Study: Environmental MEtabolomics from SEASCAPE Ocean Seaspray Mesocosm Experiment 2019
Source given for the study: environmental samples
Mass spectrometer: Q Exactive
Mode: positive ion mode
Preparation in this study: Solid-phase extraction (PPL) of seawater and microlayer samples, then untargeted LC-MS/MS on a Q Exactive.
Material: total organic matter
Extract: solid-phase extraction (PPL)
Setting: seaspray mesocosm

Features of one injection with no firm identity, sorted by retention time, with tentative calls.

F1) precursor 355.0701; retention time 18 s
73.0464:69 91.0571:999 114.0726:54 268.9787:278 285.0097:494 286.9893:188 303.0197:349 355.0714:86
Likely siloxane background ion. A better scan would help confirm this.

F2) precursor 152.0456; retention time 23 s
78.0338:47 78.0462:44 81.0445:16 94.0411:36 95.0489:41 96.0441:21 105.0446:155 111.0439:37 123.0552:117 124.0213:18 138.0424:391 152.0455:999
The ion is C6H6N3O2+.

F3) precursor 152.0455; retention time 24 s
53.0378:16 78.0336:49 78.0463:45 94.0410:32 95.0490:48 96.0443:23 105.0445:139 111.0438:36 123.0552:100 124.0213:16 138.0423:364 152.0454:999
The ion is C6H6N3O2+.

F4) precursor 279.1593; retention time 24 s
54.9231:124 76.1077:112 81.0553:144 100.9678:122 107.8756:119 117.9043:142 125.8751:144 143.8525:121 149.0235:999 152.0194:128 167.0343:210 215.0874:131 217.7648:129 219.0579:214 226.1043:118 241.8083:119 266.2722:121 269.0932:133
The ion is C16H23O4+.

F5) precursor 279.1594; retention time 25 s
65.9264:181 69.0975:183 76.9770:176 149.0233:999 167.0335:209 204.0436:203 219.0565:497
C16H23O4+; most likely C16H22O4 as [M+H]+. No structure assigned.

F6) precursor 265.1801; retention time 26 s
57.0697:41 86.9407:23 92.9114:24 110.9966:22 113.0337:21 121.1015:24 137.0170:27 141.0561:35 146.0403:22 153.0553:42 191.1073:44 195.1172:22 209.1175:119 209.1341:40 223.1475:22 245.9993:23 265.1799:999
Ion formula probably C16H25O3+.
Chance of each structure for C16H24O3 [M+H]+: Methyl 3,5-di-tert-butyl-4-hydroxybenzoate, COC(=O)c1cc(C(C)(C)C)c(O)c(C(C)(C)C)c1 0.13 | none of these 0.87
Assigned peaks: 57.0697 C4H9+ | 121.1015 C9H13+ | 153.0553 C8H9O3+ | 191.1073 C12H15O2+ (C4H10O lost) | 195.1172 C15H15+ (CH10O3 lost) | 209.1175 C12H17O3+ (C4H8 lost) | 265.1799 C16H25O3+ (precursor)

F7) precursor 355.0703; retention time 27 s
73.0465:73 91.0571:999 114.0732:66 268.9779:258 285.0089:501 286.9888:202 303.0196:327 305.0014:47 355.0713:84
Likely siloxane background ion. A better scan would help confirm this.

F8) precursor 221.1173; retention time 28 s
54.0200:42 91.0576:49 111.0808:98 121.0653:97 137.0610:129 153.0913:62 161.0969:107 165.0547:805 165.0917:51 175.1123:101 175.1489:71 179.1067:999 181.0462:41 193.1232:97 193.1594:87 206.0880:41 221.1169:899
C13H17O3+; most likely C13H16O3 as [M+H]+. No structure assigned. A better scan would help confirm this.
Assigned peaks: 111.0808 C7H11O+ | 121.0653 C8H9O+ | 153.0913 C9H13O2+ (C4H4O lost) | 165.0547 C9H9O3+ (C4H8 lost) | 165.0917 C10H13O2+ (C3H4O lost) | 175.1123 C12H15O+ (CH2O2 lost) | 179.1067 C11H15O2+ (C2H2O lost) | 221.1169 C13H17O3+ (precursor)

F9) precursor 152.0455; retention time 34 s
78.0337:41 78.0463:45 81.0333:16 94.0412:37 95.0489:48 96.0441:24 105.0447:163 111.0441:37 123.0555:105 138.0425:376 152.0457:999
The ion is C6H6N3O2+.

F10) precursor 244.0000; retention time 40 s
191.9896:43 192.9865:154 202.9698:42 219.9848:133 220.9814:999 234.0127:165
Likely inorganic or metal-containing ion.

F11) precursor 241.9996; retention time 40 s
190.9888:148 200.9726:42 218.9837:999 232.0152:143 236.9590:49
Likely inorganic or metal-containing ion.

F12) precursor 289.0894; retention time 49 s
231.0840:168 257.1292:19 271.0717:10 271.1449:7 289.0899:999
Ion formula probably C10H18NaO8+.
Assigned peaks: 231.0840 C8H16NaO6+ (C2H2O2 lost) | 289.0899 C10H18NaO8+ (precursor)

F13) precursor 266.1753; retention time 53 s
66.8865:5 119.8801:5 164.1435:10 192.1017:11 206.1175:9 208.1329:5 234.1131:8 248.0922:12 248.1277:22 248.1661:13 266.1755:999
Ion formula probably C15H24NO3+. Another ion of the same compound would help confirm this.

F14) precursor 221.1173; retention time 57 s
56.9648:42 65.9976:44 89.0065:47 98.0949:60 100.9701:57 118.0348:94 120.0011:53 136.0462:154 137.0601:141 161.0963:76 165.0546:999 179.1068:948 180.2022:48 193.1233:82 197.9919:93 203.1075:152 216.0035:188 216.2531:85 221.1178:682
C13H17O3+; most likely C13H16O3 as [M+H]+. No structure assigned. A better scan would help confirm this.
Assigned peaks: 137.0601 C8H9O2+ (C5H8O lost) | 161.0963 C11H13O+ (C2H4O2 lost) | 165.0546 C9H9O3+ (C4H8 lost) | 179.1068 C11H15O2+ (C2H2O lost) | 221.1178 C13H17O3+ (precursor)

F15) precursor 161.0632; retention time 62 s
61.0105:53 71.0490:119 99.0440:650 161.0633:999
Ion formula probably C7H13O2S+.
Chance of each structure for C7H13O2S [M]+: [(E)-4-methoxy-4-oxobut-2-enyl]-dimethylsulfanium, COC(=O)C=CC[S+](C)C 0.10 | C=C(C[S+](C)C)C(=O)OC (in silico) 0.05 | CC(=O)C(=O)CC[S+](C)C (in silico) 0.04 | none of these 0.81
Assigned peaks: 61.0105 C2H5S+ | 71.0490 C4H7O+ (C3H6OS lost) | 99.0440 C5H7O2+ (C2H6S lost) | 161.0633 C7H13O2S+ (precursor)

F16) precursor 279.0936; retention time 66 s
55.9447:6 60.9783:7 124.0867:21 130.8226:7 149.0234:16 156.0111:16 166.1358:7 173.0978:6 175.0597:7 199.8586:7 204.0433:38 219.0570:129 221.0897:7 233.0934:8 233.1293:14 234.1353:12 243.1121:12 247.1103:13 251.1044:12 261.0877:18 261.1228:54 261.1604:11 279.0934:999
Ion formula probably C18H16OP+. A better scan would help confirm this.

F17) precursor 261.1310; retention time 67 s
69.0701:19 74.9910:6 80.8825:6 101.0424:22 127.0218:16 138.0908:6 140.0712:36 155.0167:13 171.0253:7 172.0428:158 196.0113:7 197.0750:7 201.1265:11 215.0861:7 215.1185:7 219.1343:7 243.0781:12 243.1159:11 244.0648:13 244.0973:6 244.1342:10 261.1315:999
The ion is C10H22NaO6+. Another ion of the same compound would help confirm this.

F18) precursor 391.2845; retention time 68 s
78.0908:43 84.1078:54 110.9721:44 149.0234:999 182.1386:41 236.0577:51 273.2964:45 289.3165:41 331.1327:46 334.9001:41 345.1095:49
C24H39O4+; most likely C24H38O4 as [M+H]+. No structure assigned. Class: Benzene and substituted derivatives.
Chance of each structure for C24H38O4 [M+H]+: Diisooctyl phthalate, CC(C)CCCCCOC(=O)c1ccccc1C(=O)OCCCCCC(C)C 0.06 | Dioctyl Phthalate, CCCCCCCCOC(=O)c1ccccc1C(=O)OCCCCCCCC 0.05 | none of these 0.89
Assigned peaks: 149.0234 C8H5O3+

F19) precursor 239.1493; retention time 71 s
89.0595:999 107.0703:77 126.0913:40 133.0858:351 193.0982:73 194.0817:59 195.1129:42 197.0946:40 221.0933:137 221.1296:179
Likely pentaethylene glycol, OCCOCCOCCOCCOCCO (C10H22O6, [M+H]+). Class: Organooxygen compounds. A better scan would help confirm this.
Chance of each structure for C10H22O6 [M+H]+: pentaethylene glycol, OCCOCCOCCOCCOCCO 0.71 | none of these 0.29
Assigned peaks: 89.0595 C4H9O2+ | 107.0703 C4H11O3+ | 133.0858 C6H13O3+
